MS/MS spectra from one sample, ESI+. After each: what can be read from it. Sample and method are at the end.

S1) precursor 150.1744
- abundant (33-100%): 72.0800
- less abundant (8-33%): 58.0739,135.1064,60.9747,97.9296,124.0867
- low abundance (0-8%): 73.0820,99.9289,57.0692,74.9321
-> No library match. Formula: undetermined. tR 13.0 min.

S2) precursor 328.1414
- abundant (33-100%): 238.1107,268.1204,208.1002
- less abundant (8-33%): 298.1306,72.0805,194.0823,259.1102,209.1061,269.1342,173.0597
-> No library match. Formula: undetermined. Precursor loses CH2O to 298.1306, C2H4O2 to 268.1204. Small ions: 72.0805 C4H10N+. tR 13.0 min.

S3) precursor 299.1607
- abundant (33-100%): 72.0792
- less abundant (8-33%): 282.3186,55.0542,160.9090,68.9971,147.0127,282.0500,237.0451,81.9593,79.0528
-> Ion formula C17H24NaO3+; adduct and structure open. Another ion of the same compound would help confirm this. Much of the strong signal is not assigned to this ion. tR 13.2 min.

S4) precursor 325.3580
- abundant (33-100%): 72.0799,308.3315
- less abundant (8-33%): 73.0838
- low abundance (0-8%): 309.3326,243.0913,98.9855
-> Best ion formula, uncertain: C21H45N2+. tR 13.3 min.
Peak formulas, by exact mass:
  m/z 72.0799 C4H10N+
  m/z 308.3315 C21H42N+ (NH3 lost)
Candidates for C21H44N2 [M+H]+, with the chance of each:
  N-Oleyl-1,3-propanediamine, CCCCCCCCC=CCCCCCCCCNCCCN 0.16
  other 0.84

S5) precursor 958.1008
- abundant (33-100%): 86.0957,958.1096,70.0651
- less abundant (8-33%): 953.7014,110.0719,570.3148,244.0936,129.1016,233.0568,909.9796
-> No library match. Formula: undetermined. Small ions: 86.0957 C5H12N+, 70.0651 C4H8N+. tR 13.4 min.

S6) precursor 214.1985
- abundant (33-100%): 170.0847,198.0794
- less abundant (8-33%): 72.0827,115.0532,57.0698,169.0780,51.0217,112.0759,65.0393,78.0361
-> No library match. Formula: undetermined. tR 13.4 min.

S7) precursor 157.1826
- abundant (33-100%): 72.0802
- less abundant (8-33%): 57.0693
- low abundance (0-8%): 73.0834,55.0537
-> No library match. Formula: undetermined. tR 13.4 min.

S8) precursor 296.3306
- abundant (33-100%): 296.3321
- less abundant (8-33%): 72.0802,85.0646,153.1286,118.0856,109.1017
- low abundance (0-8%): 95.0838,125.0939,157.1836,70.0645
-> Ion formula C20H42N+; adduct and structure open. tR 13.4 min.

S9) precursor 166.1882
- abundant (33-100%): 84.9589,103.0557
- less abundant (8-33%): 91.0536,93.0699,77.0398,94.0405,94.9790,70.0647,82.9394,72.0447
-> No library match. Formula: undetermined. tR 13.5 min.

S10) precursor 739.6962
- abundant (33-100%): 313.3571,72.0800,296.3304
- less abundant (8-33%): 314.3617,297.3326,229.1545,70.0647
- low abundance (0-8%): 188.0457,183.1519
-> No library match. Formula: undetermined. Small ions: 72.0800 C4H10N+, 70.0647 C4H8N+. tR 13.5 min.

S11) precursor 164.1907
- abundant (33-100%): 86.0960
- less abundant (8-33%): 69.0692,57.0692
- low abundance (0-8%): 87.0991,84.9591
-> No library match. Formula: undetermined. tR 13.8 min.

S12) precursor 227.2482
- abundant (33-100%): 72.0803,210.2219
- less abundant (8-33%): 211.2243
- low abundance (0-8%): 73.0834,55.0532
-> [M+H]+ of C14H30N2; a weak lead is CCCCCC=CCCCNCCCCN or something close to it. Class: Organonitrogen compounds. tR 13.8 min.
Peak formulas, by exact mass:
  m/z 72.0803 C4H10N+ (C10H21N lost)
  m/z 210.2219 C14H28N+ (NH3 lost)
Candidates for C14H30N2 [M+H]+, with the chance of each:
  CCCCCC=CCCCNCCCCN 0.63
  other 0.37

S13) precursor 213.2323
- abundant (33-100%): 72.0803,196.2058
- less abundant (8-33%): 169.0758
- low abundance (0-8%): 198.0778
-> Tentatively CC(C)=CCCC(C)CNCCCCN (C13H28N2, [M+H]+). tR 13.8 min.
Peak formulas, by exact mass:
  m/z 72.0803 C4H10N+ (C9H19N lost)
  m/z 196.2058 C13H26N+ (NH3 lost)
Candidates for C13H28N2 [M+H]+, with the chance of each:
  CC(C)=CCCC(C)CNCCCCN 0.68
  other 0.32

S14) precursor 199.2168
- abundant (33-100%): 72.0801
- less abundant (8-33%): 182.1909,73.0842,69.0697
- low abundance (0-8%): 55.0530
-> Likely formula C12H26N2 ([M+H]+, ion C12H27N2+). tR 13.8 min.
Peak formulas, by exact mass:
  m/z 69.0697 C5H9+ (C7H18N2 lost)
  m/z 72.0801 C4H10N+ (C8H17N lost)
  m/z 182.1909 C12H24N+ (NH3 lost)

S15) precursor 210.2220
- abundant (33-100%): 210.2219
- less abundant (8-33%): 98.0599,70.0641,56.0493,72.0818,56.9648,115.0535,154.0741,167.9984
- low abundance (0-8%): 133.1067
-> Best ion formula, uncertain: C14H28N+. Another ion of the same compound would help confirm this. tR 13.8 min.

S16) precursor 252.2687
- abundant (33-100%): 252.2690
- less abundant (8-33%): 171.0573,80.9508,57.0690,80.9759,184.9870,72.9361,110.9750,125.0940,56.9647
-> Ion formula C17H34N+; adduct and structure open. Another ion of the same compound would help confirm this. tR 13.9 min.

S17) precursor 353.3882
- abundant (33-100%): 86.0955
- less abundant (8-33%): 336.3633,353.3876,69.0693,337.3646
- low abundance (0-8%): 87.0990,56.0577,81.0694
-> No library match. Formula: undetermined. Precursor loses NH3 to 336.3633. Small ions: 69.0693 C5H9+. tR 14.1 min.

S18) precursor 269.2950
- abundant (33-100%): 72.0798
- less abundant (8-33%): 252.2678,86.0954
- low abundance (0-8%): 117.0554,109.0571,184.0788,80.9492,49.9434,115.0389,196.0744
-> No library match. Formula: undetermined. Precursor loses NH3 to 252.2678. tR 14.1 min.

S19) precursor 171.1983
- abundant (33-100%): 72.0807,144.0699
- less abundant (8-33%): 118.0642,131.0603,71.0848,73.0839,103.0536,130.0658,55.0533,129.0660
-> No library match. Formula: undetermined. tR 14.9 min.

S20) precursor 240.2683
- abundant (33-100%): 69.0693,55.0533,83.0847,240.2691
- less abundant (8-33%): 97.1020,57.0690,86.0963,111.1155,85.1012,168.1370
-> Best ion formula, uncertain: C16H34N+. This spectrum alone may not be enough to confirm it. tR 14.9 min.
Peak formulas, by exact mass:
  m/z 55.0533 C4H7+ (C12H27N lost)
  m/z 57.0690 C4H9+ (C12H25N lost)
  m/z 69.0693 C5H9+ (C11H25N lost)
  m/z 83.0847 C6H11+ (C10H23N lost)
  m/z 85.1012 C6H13+ (C10H21N lost)
  m/z 86.0963 C5H12N+ (C11H22 lost)
  m/z 97.1020 C7H13+ (C9H21N lost)
  m/z 240.2691 precursor
Candidates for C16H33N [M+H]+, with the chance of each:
  2-decyl-6-methylpiperidine, CCCCCCCCCCC1CCCC(C)N1 0.26
  hexadec-7-en-1-amine, CCCCCCCCC=CCCCCCCN 0.06
  other 0.68

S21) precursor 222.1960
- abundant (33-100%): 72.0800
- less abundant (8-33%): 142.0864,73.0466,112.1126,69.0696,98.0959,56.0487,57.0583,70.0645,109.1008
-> Best ion formula, uncertain: C13H24N3+. tR 14.9 min.
Peak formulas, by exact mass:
  m/z 56.0487 C3H6N+ (C10H18N2 lost)
  m/z 69.0696 C5H9+ (C8H15N3 lost)
  m/z 70.0645 C4H8N+ (C9H16N2 lost)
  m/z 72.0800 C4H10N+ (C9H14N2 lost)
  m/z 98.0959 C6H12N+ (C7H12N2 lost)
  m/z 109.1008 C8H13+ (C5H11N3 lost)
  m/z 112.1126 C7H14N+ (C6H10N2 lost)

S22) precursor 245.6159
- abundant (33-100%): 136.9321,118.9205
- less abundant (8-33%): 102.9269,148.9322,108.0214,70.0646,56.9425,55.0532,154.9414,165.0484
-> Likely inorganic or metal-containing ion. This scan alone may not settle the call. tR 15.1 min.

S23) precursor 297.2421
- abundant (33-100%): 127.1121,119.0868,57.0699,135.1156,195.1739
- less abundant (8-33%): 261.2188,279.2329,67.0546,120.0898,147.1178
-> Ion formula C18H33O3+; adduct and structure open. tR 15.1 min.

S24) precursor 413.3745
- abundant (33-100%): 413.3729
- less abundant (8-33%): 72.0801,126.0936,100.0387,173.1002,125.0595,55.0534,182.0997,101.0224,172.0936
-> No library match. Formula: undetermined. Small ions: 100.0387 C4H6NO2+, 72.0801 C4H10N+, 55.0534 C4H7+. tR 15.6 min.

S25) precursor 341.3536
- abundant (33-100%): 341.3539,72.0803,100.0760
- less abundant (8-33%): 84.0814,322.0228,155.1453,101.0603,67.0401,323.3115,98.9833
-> Best ion formula, uncertain: C21H45N2O+. This scan alone may not settle the call. tR 15.8 min.

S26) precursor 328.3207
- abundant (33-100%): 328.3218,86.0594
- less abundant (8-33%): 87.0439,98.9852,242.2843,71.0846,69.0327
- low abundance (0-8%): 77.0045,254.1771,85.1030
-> Likely formula C20H41NO2 ([M+H]+, ion C20H42NO2+). tR 16.1 min.
Peak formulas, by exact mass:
  m/z 69.0327 C4H5O+
  m/z 71.0846 C5H11+
  m/z 86.0594 C4H8NO+
  m/z 87.0439 C4H7O2+
  m/z 242.2843 C16H36N+ (C4H6O2 lost)
  m/z 328.3218 precursor
Candidates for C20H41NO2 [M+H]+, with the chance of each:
  4-(hexadecylamino)butanoic acid, CCCCCCCCCCCCCCCCNCCCC(=O)O 0.14
  other 0.86

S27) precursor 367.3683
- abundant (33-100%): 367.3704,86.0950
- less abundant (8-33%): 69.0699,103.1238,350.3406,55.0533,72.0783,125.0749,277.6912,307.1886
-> Likely formula C23H46N2O ([M+H]+, ion C23H47N2O+). tR 16.1 min.

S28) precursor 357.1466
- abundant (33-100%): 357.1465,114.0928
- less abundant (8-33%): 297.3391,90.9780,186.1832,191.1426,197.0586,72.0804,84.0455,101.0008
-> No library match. Formula: undetermined. Small ions: 72.0804 C4H10N+. tR 16.2 min.

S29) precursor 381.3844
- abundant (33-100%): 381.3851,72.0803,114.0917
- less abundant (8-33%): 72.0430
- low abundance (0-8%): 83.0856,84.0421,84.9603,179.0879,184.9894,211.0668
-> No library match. Candidate ion formulas, none certain: C24H49N2O+ 0.46. Small ions: 114.0917 C6H12NO+, 83.0856 C6H11+, 72.0803 C4H10N+. tR 16.2 min.

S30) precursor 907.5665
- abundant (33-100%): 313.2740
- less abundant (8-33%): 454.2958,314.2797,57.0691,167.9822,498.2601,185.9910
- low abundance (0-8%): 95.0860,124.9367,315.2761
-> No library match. Formula: undetermined. Small ions: 95.0860 C7H11+, 57.0691 C4H9+. tR 16.4 min.

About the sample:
Species: Pseudomonas aeruginosa
Mass spectrometer: timsTOF Pro
Study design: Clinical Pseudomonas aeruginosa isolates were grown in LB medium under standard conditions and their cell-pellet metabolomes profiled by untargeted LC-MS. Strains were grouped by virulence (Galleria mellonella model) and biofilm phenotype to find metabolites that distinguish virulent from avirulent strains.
This injection: time: grown to OD600 about 2; extract: methanol; medium: LB medium; method: reversed-phase C18 LC-MS, ESI positive, timsTOF Pro; strain: isolate ZG316717; material: bacterial cell pellet
Title: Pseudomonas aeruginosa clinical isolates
Tags: Pseudomonas aeruginosa
Repository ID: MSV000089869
